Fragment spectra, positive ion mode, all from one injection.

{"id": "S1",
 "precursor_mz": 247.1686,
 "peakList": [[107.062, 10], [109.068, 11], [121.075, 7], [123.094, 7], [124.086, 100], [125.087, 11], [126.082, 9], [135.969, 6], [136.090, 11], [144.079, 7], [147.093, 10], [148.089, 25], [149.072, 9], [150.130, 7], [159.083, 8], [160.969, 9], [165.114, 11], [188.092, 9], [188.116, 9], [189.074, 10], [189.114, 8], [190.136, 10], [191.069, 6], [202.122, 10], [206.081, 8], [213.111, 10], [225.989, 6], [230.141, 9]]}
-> Ion formula probably C16H23O2+. Some main peaks are unassigned, so the spectrum may be mixed. RT 13.6 min.

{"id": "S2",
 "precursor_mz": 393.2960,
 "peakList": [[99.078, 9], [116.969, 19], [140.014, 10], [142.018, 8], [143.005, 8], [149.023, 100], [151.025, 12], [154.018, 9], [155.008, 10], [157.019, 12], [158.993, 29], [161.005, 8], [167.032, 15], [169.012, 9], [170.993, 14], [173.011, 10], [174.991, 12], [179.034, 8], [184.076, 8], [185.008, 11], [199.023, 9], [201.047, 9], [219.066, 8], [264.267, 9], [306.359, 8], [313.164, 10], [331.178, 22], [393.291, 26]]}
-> Ion formula probably C22H42NaO4+. This scan alone may not settle the call. RT 12.7 min.

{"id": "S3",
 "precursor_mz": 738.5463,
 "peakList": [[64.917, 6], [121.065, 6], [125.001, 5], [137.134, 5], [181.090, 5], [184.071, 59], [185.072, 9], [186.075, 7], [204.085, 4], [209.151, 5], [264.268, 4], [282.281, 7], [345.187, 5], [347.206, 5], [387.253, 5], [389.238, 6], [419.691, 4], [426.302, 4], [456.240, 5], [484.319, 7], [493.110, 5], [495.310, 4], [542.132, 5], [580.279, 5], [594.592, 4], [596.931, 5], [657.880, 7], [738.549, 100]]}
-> Ion formula probably C42H77NO7P+. This scan alone may not settle the call. RT 12.7 min.
Peak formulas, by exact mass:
- 121.065 C8H9O+
- 125.001 C2H6O4P+
- 137.134 C10H17+
- 184.071 C5H15NO4P+
- 209.151 C13H21O2+
- 264.268 C18H34N+
- 282.281 C18H36NO+
- 426.302 C20H45NO6P+
- 484.319 C26H47NO5P+
- 738.549 C42H77NO7P+ (precursor)

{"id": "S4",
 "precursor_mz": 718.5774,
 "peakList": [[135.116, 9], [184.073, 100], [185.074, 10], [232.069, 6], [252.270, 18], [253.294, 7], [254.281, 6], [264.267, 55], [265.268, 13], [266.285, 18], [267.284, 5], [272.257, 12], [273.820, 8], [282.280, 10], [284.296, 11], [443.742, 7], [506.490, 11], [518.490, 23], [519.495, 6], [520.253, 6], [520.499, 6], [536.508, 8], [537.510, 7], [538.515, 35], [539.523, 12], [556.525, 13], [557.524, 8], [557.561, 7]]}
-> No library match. Tentative formulas, best first: C40H81NO7P+ (score 0.22, explains 89%). Mass differences fit C6H10O5 to 556.525, C6H12O6 to 538.515. RT 12.9 min.

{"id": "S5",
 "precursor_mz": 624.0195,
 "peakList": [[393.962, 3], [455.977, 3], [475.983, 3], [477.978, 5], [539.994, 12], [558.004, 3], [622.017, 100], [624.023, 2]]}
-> Reads as inorganic or metal-containing ion. RT 12.2 min.

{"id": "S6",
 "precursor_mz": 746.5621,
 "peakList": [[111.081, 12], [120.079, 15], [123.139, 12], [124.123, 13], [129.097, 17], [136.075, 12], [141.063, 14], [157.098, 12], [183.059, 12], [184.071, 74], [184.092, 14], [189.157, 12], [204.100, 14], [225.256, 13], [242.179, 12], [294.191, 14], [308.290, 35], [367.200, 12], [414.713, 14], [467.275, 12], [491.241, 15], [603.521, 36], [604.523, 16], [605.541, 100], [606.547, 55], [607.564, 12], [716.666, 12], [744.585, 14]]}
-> Ion formula probably C41H81NO8P+. RT 11.7 min.
Peak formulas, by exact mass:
- 111.081 C7H11O+
- 136.075 C8H10NO+
- 184.071 C5H15NO4P+
- 204.100 C12H14NO2+
- 225.256 C16H33+
- 367.200 C20H32O4P+
- 467.275 C22H44O8P+
- 606.547 C38H72NO4+ (loss of C3H9O4P)

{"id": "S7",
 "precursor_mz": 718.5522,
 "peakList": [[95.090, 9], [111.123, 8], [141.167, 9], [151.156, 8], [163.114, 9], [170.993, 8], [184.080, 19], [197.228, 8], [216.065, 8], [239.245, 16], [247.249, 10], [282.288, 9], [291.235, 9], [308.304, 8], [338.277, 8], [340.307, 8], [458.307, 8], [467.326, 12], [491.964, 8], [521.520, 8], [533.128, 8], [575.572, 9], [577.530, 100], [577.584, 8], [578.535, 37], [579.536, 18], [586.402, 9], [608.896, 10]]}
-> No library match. Formula: undetermined. Mass differences fit C2H8NO4P to 577.530. RT 13.6 min.

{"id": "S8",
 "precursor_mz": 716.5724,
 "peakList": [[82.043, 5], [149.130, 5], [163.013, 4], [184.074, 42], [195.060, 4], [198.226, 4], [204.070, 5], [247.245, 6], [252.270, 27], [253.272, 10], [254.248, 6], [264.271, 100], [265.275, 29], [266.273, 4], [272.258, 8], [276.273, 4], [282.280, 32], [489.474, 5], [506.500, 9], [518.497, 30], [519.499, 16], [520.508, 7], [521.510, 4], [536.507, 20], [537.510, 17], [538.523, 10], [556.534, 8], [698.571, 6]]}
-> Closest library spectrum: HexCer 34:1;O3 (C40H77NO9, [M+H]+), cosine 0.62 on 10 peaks; too weak to name it. Formula: undetermined. Mass differences fit C6H12O6 to 536.507. RT 12.6 min.

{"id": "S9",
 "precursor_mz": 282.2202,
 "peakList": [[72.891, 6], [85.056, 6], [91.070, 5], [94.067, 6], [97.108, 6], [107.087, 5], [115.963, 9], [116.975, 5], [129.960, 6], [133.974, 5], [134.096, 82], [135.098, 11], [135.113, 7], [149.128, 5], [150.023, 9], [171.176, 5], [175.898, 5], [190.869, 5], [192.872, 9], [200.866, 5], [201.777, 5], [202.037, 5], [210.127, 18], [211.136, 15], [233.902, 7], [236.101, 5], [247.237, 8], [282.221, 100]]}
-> [M+H]+ of C20H27N; a weak lead is DBDPA, CC(C)(C)c1ccc(Nc2ccc(C(C)(C)C)cc2)cc1 or something close to it. RT 11.4 min.
Chance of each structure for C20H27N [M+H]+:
- N-phenyl-4-(2,4,4-trimethylpentan-2-yl)aniline, CC(C)(C)CC(C)(C)c1ccc(Nc2ccccc2)cc1: 0.30
- DBDPA, CC(C)(C)c1ccc(Nc2ccc(C(C)(C)C)cc2)cc1: 0.26
- none of these: 0.44
Peak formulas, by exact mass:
- 107.087 C8H11+ (loss of C12H17N)
- 134.096 C9H12N+ (loss of C11H16)
- 210.127 C15H16N+ (loss of C5H12)
- 282.221 C20H28N+ (precursor)

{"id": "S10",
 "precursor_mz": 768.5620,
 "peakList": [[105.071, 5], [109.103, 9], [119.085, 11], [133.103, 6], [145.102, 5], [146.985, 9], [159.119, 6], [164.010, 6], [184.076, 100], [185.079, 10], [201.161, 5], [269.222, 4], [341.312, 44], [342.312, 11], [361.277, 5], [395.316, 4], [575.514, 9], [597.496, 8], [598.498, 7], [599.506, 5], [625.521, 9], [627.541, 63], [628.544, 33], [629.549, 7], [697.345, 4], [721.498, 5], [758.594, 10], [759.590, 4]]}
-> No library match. Formula: undetermined. Mass differences fit C2H8NO4P to 627.541. By mass alone: 109.103 C8H13+. RT 13.5 min.

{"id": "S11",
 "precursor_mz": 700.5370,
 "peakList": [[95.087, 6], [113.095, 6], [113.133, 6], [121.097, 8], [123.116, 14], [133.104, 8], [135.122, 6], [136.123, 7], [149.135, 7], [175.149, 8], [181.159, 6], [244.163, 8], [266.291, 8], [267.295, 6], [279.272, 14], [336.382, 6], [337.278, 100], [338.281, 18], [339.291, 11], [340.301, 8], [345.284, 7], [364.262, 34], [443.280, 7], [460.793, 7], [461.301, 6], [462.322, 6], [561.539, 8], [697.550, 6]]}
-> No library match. Formula: undetermined. By mass alone: 113.133 C8H17+, 95.087 C7H11+. RT 13.5 min.

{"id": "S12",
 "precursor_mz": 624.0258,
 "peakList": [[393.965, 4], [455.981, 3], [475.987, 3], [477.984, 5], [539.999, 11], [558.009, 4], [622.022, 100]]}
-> Reads as inorganic or metal-containing ion. This scan alone may not settle the call. RT 12.2 min.

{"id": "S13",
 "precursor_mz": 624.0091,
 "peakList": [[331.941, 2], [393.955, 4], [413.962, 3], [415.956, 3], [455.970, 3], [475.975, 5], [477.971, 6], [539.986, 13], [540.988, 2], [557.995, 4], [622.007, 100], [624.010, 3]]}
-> Reads as inorganic or metal-containing ion. RT 11.7 min.

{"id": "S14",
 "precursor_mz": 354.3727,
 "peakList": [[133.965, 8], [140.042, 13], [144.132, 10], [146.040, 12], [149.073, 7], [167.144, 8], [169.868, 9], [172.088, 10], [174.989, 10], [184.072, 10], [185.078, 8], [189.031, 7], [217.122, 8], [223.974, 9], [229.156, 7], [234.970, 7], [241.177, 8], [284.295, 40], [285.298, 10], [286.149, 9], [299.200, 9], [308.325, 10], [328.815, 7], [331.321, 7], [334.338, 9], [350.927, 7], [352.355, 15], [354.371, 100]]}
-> Ion formula C23H48NO+; adduct and structure open. This scan alone may not settle the call. RT 12.9 min.

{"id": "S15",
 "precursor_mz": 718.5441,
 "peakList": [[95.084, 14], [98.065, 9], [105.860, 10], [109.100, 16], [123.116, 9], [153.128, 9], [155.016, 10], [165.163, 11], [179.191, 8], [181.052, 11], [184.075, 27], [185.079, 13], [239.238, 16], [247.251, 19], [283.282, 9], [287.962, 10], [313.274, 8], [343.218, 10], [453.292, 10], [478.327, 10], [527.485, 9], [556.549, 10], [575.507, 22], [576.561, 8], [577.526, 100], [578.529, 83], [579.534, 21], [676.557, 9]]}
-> Ion formula probably C39H77NO8P+. Likely class: Glycerophospholipids. This scan alone may not settle the call. RT 13.6 min.
Peak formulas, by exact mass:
- 95.084 C7H11+
- 109.100 C8H13+
- 123.116 C9H15+
- 153.128 C10H17O+
- 165.163 C12H21+
- 239.238 C16H31O+
- 313.274 C19H37O3+
- 453.292 C22H46O7P+
- 478.327 C24H49NO6P+
- 527.485 C36H63O2+ (loss of C3H14NO6P)
- 556.549 C38H70NO+ (loss of CH7O7P)
- 575.507 C37H67O4+ (loss of C2H10NO4P)
- 577.526 C34H74O4P+ (loss of C5H3NO4)
- 578.529 C33H73NO4P+ (loss of C6H4O4)

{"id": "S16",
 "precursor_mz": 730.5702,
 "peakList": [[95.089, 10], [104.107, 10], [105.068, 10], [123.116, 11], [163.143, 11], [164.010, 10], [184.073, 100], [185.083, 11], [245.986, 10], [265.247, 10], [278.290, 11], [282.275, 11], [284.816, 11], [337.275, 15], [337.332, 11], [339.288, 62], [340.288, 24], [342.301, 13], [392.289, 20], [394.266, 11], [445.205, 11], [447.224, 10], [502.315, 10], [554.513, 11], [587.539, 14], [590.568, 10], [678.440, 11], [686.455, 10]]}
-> Ion formula probably C41H81NO7P+. Likely class: Glycerophospholipids. RT 13.1 min.
Peak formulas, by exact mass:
- 104.107 C5H14NO+
- 105.068 C8H9+
- 123.116 C9H15+
- 164.010 C4H7NO4P+
- 184.073 C5H15NO4P+
- 337.275 C21H37O3+
- 339.288 C21H39O3+
- 342.301 C20H40NO3+
- 392.289 C20H43NO4P+
- 554.513 C34H68NO4+ (loss of C7H13O3P)
- 587.539 C39H71O3+ (loss of C2H10NO4P)
- 590.568 C35H77NO3P+ (loss of C6H4O4)

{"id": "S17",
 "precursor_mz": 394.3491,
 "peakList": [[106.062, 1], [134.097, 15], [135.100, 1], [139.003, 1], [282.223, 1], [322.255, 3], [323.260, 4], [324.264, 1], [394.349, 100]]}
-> [M+H]+ of C28H43N; best candidate, uncertain: DODPA, CC(C)(C)CC(C)(C)c1ccc(Nc2ccc(C(C)(C)CC(C)(C)C)cc2)cc1. Likely class: Benzene and substituted derivatives. RT 13.4 min.
Chance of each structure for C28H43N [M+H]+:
- DODPA, CC(C)(C)CC(C)(C)c1ccc(Nc2ccc(C(C)(C)CC(C)(C)C)cc2)cc1: 0.57
- CCCCCC(C)(C)c1ccc(Nc2ccc(C(C)(C)CCCCC)cc2)cc1: 0.12
- CCC(C)(C)C(C)(C)c1ccc(Nc2ccc(C(C)(C)C(C)(C)CC)cc2)cc1: 0.04
- none of these: 0.27
Peak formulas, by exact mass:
- 134.097 C9H12N+
- 322.255 C23H32N+ (loss of C5H12)
- 394.349 C28H44N+ (precursor)

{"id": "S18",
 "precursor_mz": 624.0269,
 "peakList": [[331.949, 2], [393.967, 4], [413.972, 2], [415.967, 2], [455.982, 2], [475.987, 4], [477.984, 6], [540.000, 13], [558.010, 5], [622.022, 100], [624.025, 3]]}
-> Reads as inorganic or metal-containing ion. This scan alone may not settle the call. RT 11.7 min.

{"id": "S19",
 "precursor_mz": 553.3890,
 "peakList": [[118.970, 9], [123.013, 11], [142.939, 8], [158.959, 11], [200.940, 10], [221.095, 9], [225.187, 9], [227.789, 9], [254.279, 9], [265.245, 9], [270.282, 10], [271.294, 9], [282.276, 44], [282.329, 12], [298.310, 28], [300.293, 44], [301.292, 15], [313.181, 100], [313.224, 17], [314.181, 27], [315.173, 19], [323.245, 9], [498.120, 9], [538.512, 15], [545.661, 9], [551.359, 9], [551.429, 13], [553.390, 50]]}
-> Ion formula probably C30H58NaO5S+. This scan alone may not settle the call. Some main peaks are unassigned, so the spectrum may be mixed. RT 13.3 min.

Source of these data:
Source: Homo sapiens
Mass spectrometer: maXis
Preparation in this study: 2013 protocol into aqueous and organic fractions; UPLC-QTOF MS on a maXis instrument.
Method: aqueous extract, maXis
Material: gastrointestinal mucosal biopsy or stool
Project: Human dataset
